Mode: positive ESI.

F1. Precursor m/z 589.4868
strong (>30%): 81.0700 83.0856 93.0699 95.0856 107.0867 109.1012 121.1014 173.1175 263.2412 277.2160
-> Small ions: 173.1175 C9H17O3+, 121.1014 C9H13+, 109.1012 C8H13+, 95.0856 C7H11+, 93.0699 C7H9+, 83.0856 C6H11+, 81.0700 C6H9+. Formula: undetermined. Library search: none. Retention 6.4 min.

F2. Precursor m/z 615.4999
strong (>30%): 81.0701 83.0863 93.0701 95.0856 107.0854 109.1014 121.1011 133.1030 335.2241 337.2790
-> Best ion formula, uncertain: C39H67O5+. A better scan would help confirm this. Retention 6.4 min.

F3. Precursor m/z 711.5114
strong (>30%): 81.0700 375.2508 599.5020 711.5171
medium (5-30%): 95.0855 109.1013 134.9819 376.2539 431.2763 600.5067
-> Small ions: 109.1013 C8H13+, 95.0855 C7H11+, 81.0700 C6H9+. Formula: undetermined. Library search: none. Retention 6.4 min.

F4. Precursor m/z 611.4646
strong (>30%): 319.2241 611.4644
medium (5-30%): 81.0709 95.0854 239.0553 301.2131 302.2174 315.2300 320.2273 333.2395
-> C37H64NaO5+; most likely C37H64O5 as [M+Na]+. No structure assigned. A better scan would help confirm this. Retention 6.4 min.

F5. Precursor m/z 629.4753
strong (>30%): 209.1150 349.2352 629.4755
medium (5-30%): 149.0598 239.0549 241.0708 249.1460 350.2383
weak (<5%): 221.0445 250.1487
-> C37H66NaO6+; most likely C37H66O6 as [M+Na]+. No structure assigned. A better scan would help confirm this. Retention 6.4 min.

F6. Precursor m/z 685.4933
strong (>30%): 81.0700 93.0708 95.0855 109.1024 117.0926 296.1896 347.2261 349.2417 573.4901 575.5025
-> Small ions: 95.0855 C7H11+, 93.0708 C7H9+, 81.0700 C6H9+. Formula: undetermined. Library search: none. Retention 6.4 min.

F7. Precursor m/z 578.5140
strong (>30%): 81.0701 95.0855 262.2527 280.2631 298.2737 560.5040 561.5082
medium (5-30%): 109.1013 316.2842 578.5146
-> Neutral losses: H2O to 560.5040. Fragments: 560.5040 C36H66NO3+, 298.2737 C18H36NO2+, 280.2631 C18H34NO+, 262.2527 C18H32N+, 95.0855 C7H11+, 81.0701 C6H9+. C36H68NO4+; most likely C36H67NO4 as [M+H]+. No structure assigned. Retention 6.4 min.

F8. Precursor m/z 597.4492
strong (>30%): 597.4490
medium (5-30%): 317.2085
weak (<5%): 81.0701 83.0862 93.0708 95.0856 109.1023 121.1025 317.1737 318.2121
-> Assigned ions: 317.2085 C18H30NaO3+, 81.0701 C6H9+. Best ion formula, uncertain: C36H62NaO5+. Retention 6.5 min.
Chance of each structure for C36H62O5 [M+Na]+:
CCCCCC=CCC=CCCCCCCCC(=O)OOOC(=O)CCCCCCCC=CCC=CCCCCC (0.18)
CCC=CCC=CCC(O)CCCCCCCCC(=O)OC(CC=CCC=CCC)CCCCCCCCC(=O)O (0.05)
other (0.77)

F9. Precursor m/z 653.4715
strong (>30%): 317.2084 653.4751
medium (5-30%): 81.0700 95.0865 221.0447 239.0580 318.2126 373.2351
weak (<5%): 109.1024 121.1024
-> Main product ions: 373.2351 C21H34NaO4+, 317.2084 C18H30NaO3+, 221.0447 C11H9O5+, 81.0700 C6H9+. C39H66NaO6+; most likely C39H66O6 as [M+Na]+. No structure assigned. Retention 6.5 min.

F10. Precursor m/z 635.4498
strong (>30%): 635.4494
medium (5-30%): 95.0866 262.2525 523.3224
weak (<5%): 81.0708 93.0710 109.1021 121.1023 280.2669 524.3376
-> Best ion formula, uncertain: C35H64NaO8+. A better scan would help confirm this. Retention 6.5 min.

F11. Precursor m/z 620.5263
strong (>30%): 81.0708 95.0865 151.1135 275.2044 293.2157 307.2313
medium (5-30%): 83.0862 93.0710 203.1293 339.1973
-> Assigned ions: 95.0865 C7H11+, 83.0862 C6H11+, 81.0708 C6H9+. Best ion formula, uncertain: C38H70NO5+. Retention 6.5 min.

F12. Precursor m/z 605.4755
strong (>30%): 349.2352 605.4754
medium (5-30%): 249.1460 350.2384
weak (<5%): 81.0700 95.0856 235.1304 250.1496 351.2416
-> Peaks explained: 349.2352 C19H34NaO4+, 249.1460 C13H22NaO3+, 235.1304 C12H20NaO3+. Best ion formula, uncertain: C35H66NaO6+. Retention 6.5 min.

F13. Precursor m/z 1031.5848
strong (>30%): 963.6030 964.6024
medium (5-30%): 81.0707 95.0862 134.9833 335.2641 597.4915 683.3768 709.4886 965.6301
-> Best ion formula, uncertain: C52H91N2O14S2+. This spectrum alone may not be enough to confirm it. Retention 6.5 min.
Chance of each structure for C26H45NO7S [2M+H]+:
Taurocholic acid, CC(CCC(=O)NCCS(=O)(=O)O)C1CCC2C3C(O)CC4CC(O)CCC4(C)C3CC(O)C12C (0.30)
other (0.70)

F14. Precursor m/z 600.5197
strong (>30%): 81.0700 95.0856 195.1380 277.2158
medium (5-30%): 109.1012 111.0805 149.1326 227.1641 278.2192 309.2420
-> Assigned ions: 277.2158 C18H29O2+, 195.1380 C12H19O2+, 95.0856 C7H11+. C35H70NO6+; most likely C35H66O6 as [M+NH4]+. No structure assigned. Retention 6.5 min.

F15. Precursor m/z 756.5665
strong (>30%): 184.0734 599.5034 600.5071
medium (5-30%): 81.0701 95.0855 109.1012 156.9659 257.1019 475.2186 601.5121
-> Small ions: 109.1012 C8H13+, 95.0855 C7H11+, 81.0701 C6H9+. Formula: undetermined. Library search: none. Retention 6.5 min.

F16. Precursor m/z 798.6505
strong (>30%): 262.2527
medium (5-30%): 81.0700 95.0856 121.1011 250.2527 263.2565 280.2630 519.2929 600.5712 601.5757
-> Main product ions: 601.5757 C37H77O5+, 600.5712 C40H74NO2+, 262.2527 C18H32N+, 250.2527 C17H32N+, 95.0856 C7H11+, 81.0700 C6H9+. A weak lead: HexCer 40:2;O3, C46H87NO9, [M+H]+. Retention 6.5 min.

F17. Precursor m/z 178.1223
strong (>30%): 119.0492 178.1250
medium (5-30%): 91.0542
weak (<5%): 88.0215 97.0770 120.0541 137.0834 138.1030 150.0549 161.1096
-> Neutral losses: C3H9N to 119.0492. Small ions: 91.0542 C7H7+. Candidate ion formulas, none certain: C11H16NO+ 0.57. Top candidate: [M+H]+ of C11H15NO. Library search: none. Retention 6.5 min.

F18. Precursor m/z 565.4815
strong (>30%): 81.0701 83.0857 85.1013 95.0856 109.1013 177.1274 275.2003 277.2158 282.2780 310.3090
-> Small ions: 109.1013 C8H13+, 95.0856 C7H11+, 85.1013 C6H13+, 83.0857 C6H11+, 81.0701 C6H9+. Formula: undetermined. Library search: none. Retention 6.5 min.

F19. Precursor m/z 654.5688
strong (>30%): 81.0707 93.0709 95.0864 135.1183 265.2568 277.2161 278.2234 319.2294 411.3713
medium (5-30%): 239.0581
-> Best ion formula, uncertain: C39H76NO6+. A better scan would help confirm this. Retention 6.5 min.

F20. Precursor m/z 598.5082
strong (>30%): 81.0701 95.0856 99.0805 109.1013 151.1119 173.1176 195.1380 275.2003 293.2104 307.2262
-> Small ions: 173.1176 C9H17O3+, 151.1119 C10H15O+, 109.1013 C8H13+, 95.0856 C7H11+, 81.0701 C6H9+. Formula: undetermined. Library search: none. Retention 6.6 min.

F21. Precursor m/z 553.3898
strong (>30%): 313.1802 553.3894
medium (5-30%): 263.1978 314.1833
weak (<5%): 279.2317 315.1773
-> Peaks explained: 313.1802 C15H30NaO3S+, 263.1978 C15H28NaO2+. C30H58NaO5S+; most likely C30H58O5S as [M+Na]+. No structure assigned. Retention 6.6 min.
Chance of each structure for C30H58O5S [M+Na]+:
Didodecyl 3,3'-sulphinylbispropionate, CCCCCCCCCCCCOC(=O)CC[S+]([O-])CCC(=O)OCCCCCCCCCCCC (0.37)
other (0.63)

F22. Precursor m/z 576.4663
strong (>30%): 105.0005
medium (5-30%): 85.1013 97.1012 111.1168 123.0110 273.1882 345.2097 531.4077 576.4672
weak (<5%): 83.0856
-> Fragment formulas: 531.4077 C30H59O5S+, 123.0110 C3H7O3S+, 111.1168 C8H15+, 105.0005 C3H5O2S+, 97.1012 C7H13+, 85.1013 C6H13+. C32H66NO5S+; most likely C32H62O5S as [M+NH4]+. No structure assigned. Likely class: Carboxylic acids and derivatives. Retention 6.6 min.
Chance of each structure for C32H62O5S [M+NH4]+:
CCCCCCCCCCCCCCOC(=O)CCS(=O)CCC(=O)OCCCCCCCCCCCC (in silico) (0.19)
other (0.81)

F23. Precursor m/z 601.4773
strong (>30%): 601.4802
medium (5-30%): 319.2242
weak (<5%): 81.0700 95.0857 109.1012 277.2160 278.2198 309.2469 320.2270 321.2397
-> Best ion formula, uncertain: C36H66NaO5+. A better scan would help confirm this. Retention 6.6 min.

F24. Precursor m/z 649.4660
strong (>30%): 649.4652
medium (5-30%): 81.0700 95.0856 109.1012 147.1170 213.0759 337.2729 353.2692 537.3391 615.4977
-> C36H66NaO8+; most likely C36H66O8 as [M+Na]+. No structure assigned. Another ion of the same compound would help confirm this. Retention 6.6 min.

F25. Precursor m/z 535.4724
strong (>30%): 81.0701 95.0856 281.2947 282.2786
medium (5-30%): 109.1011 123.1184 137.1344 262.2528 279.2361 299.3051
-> The ion is C34H63O4+. A better scan would help confirm this. Some main peaks are unassigned, so the spectrum may be mixed. Retention 6.6 min.

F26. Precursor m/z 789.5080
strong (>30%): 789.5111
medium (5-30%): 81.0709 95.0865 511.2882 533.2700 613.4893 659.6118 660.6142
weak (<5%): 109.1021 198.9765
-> Main product ions: 533.2700 C27H42NaO9+, 109.1021 C8H13+, 95.0865 C7H11+, 81.0709 C6H9+. Best ion formula, uncertain: C43H74NaO11+. Retention 6.6 min.

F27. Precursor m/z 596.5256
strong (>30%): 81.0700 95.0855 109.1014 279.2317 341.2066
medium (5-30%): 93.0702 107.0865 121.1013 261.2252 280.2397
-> Fragment formulas: 279.2317 C18H31O2+, 95.0855 C7H11+, 81.0700 C6H9+. C36H70NO5+; most likely C36H66O5 as [M+NH4]+. No structure assigned. Retention 6.6 min.

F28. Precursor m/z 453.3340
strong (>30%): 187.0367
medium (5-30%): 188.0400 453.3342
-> Best ion formula, uncertain: C28H46NaO3+. Retention 6.6 min.
Chance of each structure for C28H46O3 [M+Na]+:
Cc1c(O)cc2c(c1C=O)OC(C)(CCCC(C)CCCC(C)CCCC(C)C)CC2 (0.11)
Cc1cc(O)c(C=O)c2c1OC(C)(CCCC(C)CCCC(C)CCCC(C)C)CC2 (0.10)
CC(=O)c1c(O)ccc2c1OC(C)(CCCC(C)CCCC(C)CCCC(C)C)CC2 (0.06)
CC(=O)c1cc2c(cc1O)OC(C)(CCCC(C)CCCC(C)CCCC(C)C)CC2 (0.04)
other (0.69)

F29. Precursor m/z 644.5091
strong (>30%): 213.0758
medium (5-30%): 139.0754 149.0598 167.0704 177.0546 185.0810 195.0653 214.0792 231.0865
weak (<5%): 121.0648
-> Peaks explained: 213.0758 C10H13O5+, 195.0653 C10H11O4+, 167.0704 C9H11O3+, 139.0754 C8H11O2+. C36H70NO8+; most likely C36H66O8 as [M+NH4]+. No structure assigned. Retention 6.6 min.

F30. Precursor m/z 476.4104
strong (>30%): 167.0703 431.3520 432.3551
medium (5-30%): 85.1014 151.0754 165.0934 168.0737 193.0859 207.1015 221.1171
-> Neutral losses: C2H7N to 431.3520. Best ion formula, uncertain: C30H54NO3+. This spectrum alone may not be enough to confirm it. Retention 6.6 min.

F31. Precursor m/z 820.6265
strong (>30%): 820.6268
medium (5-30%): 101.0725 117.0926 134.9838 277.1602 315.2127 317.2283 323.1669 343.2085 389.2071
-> Best ion formula, uncertain: C48H87NO7P+. A better scan would help confirm this. Retention 6.7 min.

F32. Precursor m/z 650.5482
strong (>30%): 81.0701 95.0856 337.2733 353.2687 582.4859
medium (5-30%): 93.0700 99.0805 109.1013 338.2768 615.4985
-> Neutral losses: C5H8 to 582.4859. Small ions: 109.1013 C8H13+, 99.0805 C6H11O+, 95.0856 C7H11+, 93.0700 C7H9+, 81.0701 C6H9+. Candidate ion formulas, none certain: C38H72N3O5+ 0.11. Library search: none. Retention 6.7 min.

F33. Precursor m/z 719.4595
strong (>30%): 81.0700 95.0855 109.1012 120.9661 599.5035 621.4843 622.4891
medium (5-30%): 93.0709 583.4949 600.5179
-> Neutral losses: H3PO4 to 621.4843. A weak lead: PA 36:4, C39H69O8P, [M+Na]+. Another ion of the same compound would help confirm this. Retention 6.7 min.

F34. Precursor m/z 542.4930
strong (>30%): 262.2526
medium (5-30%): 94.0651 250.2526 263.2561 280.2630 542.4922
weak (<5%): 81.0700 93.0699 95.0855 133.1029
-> Peaks explained: 280.2630 C18H34NO+, 262.2526 C18H32N+, 250.2526 C17H32N+, 94.0651 C6H8N+. A weak lead: Cer 36:4;O2, C36H65NO3, [M+H-H2O]+. Retention 6.7 min.

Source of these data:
Sample origin: Zea mays with Bacillus subtilis
Mass spectrometer: Q-Exactive
Preparation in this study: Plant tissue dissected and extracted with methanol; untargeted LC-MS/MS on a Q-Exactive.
Extract: methanol
Treatment: Bacillus subtilis inoculation
Material: corn plant tissue
Dataset: Corn-Bacillus Interaction V
Accession: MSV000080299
